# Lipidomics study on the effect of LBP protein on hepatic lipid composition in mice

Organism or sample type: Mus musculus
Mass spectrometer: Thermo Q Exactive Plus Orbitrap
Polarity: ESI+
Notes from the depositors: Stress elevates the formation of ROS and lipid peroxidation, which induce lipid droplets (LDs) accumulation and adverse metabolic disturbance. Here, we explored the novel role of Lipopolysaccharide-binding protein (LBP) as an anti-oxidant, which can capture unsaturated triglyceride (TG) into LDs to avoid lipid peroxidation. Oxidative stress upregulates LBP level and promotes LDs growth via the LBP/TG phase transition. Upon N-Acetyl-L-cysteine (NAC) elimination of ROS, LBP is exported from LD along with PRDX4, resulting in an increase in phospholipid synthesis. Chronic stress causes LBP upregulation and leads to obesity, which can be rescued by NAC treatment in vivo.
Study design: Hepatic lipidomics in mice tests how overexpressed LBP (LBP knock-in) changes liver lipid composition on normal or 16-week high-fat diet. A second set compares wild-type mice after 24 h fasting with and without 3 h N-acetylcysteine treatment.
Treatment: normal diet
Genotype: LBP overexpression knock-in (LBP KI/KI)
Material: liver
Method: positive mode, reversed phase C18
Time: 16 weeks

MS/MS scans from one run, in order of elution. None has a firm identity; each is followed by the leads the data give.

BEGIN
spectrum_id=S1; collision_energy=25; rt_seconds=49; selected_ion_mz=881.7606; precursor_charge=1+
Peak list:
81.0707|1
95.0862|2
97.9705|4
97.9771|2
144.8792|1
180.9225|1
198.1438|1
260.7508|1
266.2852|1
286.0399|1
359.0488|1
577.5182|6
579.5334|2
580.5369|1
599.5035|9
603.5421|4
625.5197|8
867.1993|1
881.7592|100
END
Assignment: Ion formula C55H102NaO6+; adduct and structure open. This scan alone may not settle the call.

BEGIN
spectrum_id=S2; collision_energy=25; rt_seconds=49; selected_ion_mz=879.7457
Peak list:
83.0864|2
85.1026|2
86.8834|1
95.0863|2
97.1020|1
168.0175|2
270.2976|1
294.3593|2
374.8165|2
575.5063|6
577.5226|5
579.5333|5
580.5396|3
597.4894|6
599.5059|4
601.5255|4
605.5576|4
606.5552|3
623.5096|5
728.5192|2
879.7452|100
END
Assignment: Ion C55H100NaO6+, likely [M+Na]+ of C55H100O6; structure open. Class: Glycerolipids. This scan alone may not settle the call. Confidence 0.90.
Assigned peaks: 879.7452 C55H100NaO6+ precursor | 605.5576 C39H73O4+ | 601.5255 C39H69O4+ | 599.5059 C37H68NaO4+ | 597.4894 C37H66NaO4+ | 97.1020 C7H13+ | 95.0863 C7H11+ | 85.1026 C6H13+ | 83.0864 C6H11+

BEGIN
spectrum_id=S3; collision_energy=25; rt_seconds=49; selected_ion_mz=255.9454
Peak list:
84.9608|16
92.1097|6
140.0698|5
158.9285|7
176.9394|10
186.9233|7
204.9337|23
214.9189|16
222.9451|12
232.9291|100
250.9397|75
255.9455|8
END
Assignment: Likely inorganic or metal-containing ion. Confidence 0.80. The spectrum may be mixed.

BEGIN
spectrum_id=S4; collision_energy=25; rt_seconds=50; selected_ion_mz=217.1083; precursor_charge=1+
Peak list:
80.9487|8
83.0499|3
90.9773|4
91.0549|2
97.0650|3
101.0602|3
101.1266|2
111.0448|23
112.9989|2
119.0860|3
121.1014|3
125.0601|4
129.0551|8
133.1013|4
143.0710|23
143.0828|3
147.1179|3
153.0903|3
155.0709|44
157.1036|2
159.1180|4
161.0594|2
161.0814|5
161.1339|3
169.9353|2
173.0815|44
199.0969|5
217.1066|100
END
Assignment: Fragments with one fitting formula: 147.1179 C11H15+, 143.0828 C6H11N2O2+, 111.0448 C6H7O2+, 101.0602 C5H9O2+, 83.0499 C5H7O+.

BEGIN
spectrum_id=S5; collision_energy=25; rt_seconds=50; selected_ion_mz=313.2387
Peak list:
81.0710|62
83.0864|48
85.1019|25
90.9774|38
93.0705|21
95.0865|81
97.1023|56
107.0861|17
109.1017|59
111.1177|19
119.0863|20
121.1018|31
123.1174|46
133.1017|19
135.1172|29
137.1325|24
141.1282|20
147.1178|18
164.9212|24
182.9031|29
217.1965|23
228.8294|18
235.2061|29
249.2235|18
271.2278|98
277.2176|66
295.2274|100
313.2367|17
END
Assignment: Ion formula C18H33O4+; adduct and structure open. Confidence 0.93. The spectrum may be mixed.
Assigned peaks: 313.2367 C18H33O4+ precursor | 277.2176 C18H29O2+ loss of 2 H2O | 249.2235 C17H29O+ loss of CH2O2 + H2O | 217.1965 C16H25+ loss of C2H8O4 | 147.1178 C11H15+ loss of C7H18O4 | 141.1282 C9H17O+ loss of C9H16O3 | 135.1172 C10H15+ loss of C8H18O4 | 133.1017 C10H13+ loss of C8H20O4 | 123.1174 C9H15+ loss of C9H18O4 | 121.1018 C9H13+ loss of C9H20O4 | 119.0863 C9H11+ loss of C9H22O4 | 111.1177 C8H15+ | 109.1017 C8H13+ | 107.0861 C8H11+ | 97.1023 C7H13+ | 95.0865 C7H11+ | 93.0705 C7H9+ | 85.1019 C6H13+ | 83.0864 C6H11+ | 81.0710 C6H9+

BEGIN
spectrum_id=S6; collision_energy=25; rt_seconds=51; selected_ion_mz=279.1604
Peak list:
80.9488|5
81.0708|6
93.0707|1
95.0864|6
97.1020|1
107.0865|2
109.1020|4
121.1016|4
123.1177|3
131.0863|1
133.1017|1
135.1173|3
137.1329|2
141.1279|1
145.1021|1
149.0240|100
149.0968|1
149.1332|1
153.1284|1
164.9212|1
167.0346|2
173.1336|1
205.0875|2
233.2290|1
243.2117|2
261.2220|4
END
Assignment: Ion C16H23O4+, likely [M+H]+ of C16H22O4; structure open. Confidence 0.96.
Assigned peaks: 149.0240 C8H5O3+ loss of C8H18O | 109.1020 C8H13+ loss of C8H10O4 | 95.0864 C7H11+ loss of C9H12O4 | 81.0708 C6H9+ loss of C10H14O4
Chance of each structure for C16H22O4 [M+H]+: Dibutyl phthalate, CCCCOC(=O)c1ccccc1C(=O)OCCCC (0.30) | Diisobutyl phthalate, CC(C)COC(=O)c1ccccc1C(=O)OCC(C)C (0.07) | MEHP, CCCCC(CC)COC(=O)c1ccccc1C(=O)O (0.05) | something else (0.58)

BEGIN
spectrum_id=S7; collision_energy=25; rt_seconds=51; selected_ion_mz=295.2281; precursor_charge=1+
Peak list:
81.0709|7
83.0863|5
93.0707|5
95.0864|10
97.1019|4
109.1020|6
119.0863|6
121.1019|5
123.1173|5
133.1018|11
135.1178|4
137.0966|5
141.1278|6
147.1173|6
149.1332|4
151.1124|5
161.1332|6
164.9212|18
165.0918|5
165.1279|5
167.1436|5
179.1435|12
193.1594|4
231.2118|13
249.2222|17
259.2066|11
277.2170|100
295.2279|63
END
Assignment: Ion formula C18H31O3+; adduct and structure open.

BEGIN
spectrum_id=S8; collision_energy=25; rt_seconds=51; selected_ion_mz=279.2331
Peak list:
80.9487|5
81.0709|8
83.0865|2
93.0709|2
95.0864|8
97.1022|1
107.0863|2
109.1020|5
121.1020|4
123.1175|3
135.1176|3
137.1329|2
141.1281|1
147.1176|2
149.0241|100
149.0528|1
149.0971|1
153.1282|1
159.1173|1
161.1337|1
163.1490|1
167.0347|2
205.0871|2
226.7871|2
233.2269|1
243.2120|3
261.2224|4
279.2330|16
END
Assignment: Ion formula C18H31O2+; adduct and structure open. Some main peaks are unassigned, so the spectrum may be mixed. The spectrum may be mixed.

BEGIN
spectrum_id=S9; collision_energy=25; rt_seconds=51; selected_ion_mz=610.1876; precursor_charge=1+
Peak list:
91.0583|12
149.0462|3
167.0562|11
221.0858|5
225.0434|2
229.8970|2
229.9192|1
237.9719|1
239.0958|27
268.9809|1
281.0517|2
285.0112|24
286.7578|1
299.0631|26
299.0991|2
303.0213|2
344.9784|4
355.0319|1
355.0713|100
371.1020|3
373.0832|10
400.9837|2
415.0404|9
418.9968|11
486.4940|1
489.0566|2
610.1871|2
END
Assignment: Likely siloxane background ion. Confidence 0.95.

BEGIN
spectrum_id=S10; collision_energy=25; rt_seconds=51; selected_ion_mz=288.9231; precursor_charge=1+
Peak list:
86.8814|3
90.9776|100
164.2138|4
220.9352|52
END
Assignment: Likely inorganic or metal-containing ion. Confidence 0.65.

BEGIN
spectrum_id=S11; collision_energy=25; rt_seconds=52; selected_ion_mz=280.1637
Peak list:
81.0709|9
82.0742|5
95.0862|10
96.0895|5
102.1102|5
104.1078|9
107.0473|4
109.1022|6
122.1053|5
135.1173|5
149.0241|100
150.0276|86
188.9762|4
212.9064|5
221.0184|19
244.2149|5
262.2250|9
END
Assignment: Ion formula C16H23O4+; adduct and structure open. The selected precursor is its M+1 isotope peak. The spectrum may be mixed.

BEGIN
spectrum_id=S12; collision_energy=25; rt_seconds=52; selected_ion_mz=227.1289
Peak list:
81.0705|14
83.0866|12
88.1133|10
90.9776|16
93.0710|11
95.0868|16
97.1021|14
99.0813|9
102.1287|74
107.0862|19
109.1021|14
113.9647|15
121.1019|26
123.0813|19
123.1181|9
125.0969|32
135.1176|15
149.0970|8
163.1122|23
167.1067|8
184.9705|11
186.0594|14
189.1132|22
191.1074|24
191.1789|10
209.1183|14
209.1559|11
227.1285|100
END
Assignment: Ion C12H19O4+, likely [M+H]+ of C12H18O4; structure open. Confidence 0.88. The spectrum may be mixed.
Assigned peaks: 227.1285 C12H19O4+ precursor | 209.1183 C12H17O3+ loss of H2O | 191.1074 C12H15O2+ loss of 2 H2O | 189.1132 C9H17O4+ loss of C3H2 | 163.1122 C11H15O+ loss of CH2O2 + H2O | 149.0970 C10H13O+ loss of C2H6O3 | 135.1176 C10H15+ loss of C2H4O4 | 125.0969 C8H13O+ loss of C4H6O3 | 123.1181 C9H15+ loss of C3H4O4 | 123.0813 C8H11O+ loss of C4H8O3 | 121.1019 C9H13+ loss of C3H6O4 | 109.1021 C8H13+ loss of C4H6O4 | 107.0862 C8H11+ loss of C4H8O4 | 99.0813 C6H11O+ loss of C6H8O3 | 97.1021 C7H13+ loss of C5H6O4 | 95.0868 C7H11+ loss of C5H8O4 | 93.0710 C7H9+ loss of C5H10O4 | 83.0866 C6H11+ loss of C6H8O4 | 81.0705 C6H9+ loss of C6H10O4
Chance of each structure for C12H18O4 [M+H]+: bis(prop-2-enyl) hexanedioate, C=CCOC(=O)CCCCC(=O)OCC=C (0.16) | C#CCOC(=O)CCCCCCCC(=O)O (in silico) (0.09) | [(2E,6E)-8-acetyloxyocta-2,6-dienyl] acetate, CC(=O)OCC=CCCC=CCOC(C)=O (0.06) | something else (0.69)

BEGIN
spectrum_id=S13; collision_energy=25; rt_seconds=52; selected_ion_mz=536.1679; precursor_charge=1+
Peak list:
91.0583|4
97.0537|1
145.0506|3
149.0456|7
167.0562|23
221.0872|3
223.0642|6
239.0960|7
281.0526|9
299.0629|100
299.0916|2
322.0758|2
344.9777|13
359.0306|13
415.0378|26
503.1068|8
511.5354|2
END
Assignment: Likely siloxane background ion. Confidence 0.95.

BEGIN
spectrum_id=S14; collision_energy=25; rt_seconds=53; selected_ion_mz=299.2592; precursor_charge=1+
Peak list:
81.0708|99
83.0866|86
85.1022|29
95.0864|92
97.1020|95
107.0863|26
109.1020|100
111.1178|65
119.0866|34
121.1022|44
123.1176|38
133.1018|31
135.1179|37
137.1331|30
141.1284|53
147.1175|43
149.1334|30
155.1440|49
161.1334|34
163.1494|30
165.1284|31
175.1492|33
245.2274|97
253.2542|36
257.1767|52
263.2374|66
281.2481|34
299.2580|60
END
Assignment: Losses from the precursor: CH2O2 to 253.2542, 3 H2O to 245.2274. Fragments with one fitting formula: 155.1440 C10H19O+, 141.1284 C9H17O+, 137.1331 C10H17+, 123.1176 C9H15+, 111.1178 C8H15+, 109.1020 C8H13+, 97.1020 C7H13+, 95.0864 C7H11+, 85.1022 C6H13+, 83.0866 C6H11+, 81.0708 C6H9+.

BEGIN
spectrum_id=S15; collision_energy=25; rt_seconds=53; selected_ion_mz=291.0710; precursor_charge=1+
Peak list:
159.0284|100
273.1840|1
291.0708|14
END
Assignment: Likely Inosine, O=c1nc[nH]c2c1ncn2C1OC(CO)C(O)C1O (C10H12N4O5, [M+Na]+). This ion alone may not settle the call. Confidence 0.85.

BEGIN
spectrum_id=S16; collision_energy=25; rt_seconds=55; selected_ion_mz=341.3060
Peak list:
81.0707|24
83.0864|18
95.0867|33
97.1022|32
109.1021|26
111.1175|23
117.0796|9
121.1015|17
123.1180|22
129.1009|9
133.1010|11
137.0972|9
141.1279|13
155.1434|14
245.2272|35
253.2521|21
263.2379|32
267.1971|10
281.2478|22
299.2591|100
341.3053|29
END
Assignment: Ion C21H41O3+, likely [M+H]+ of C21H40O3; structure open. Confidence 0.82.
Assigned peaks: 341.3053 C21H41O3+ precursor | 155.1434 C10H19O+ loss of C11H22O2 | 141.1279 C9H17O+ | 137.0972 C9H13O+ | 123.1180 C9H15+ | 121.1015 C9H13+ | 111.1175 C8H15+ | 109.1021 C8H13+ | 97.1022 C7H13+ | 95.0867 C7H11+ | 83.0864 C6H11+ | 81.0707 C6H9+

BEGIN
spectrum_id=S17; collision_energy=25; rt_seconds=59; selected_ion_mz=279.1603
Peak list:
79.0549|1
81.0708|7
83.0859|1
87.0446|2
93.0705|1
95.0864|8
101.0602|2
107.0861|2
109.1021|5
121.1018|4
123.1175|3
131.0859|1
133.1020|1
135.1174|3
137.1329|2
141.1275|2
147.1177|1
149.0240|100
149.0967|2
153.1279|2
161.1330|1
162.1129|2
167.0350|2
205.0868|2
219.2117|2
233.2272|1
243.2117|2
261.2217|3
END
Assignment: Ion C16H23O4+, likely [M+H]+ of C16H22O4; structure open. Confidence 0.95.
Assigned peaks: 149.0240 C8H5O3+ loss of C8H18O | 109.1021 C8H13+ loss of C8H10O4 | 95.0864 C7H11+ loss of C9H12O4 | 81.0708 C6H9+ loss of C10H14O4
Chance of each structure for C16H22O4 [M+H]+: Dibutyl phthalate, CCCCOC(=O)c1ccccc1C(=O)OCCCC (0.30) | Diisobutyl phthalate, CC(C)COC(=O)c1ccccc1C(=O)OCC(C)C (0.07) | MEHP, CCCCC(CC)COC(=O)c1ccccc1C(=O)O (0.05) | something else (0.58)

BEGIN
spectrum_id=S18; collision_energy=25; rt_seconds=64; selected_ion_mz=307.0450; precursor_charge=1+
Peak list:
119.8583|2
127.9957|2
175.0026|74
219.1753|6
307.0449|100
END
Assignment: Likely Inosine, O=c1nc[nH]c2c1ncn2C1OC(CO)C(O)C1O (C10H12N4O5, [M+K]+). Class: Purine nucleosides. This ion alone may not settle the call. Confidence 0.83.
Assigned peaks: 307.0449 C10H12KN4O5+ precursor | 175.0026 C5H4KN4O+ loss of C5H8O4

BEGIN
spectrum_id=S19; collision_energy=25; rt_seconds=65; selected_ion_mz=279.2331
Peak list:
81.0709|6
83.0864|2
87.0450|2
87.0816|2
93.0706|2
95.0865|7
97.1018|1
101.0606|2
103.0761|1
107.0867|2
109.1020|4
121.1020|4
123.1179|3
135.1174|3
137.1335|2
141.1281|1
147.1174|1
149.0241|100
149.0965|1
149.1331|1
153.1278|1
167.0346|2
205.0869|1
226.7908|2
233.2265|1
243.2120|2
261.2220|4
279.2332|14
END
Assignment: Ion formula C18H31O2+; adduct and structure open. Some main peaks are unassigned, so the spectrum may be mixed. The spectrum may be mixed.
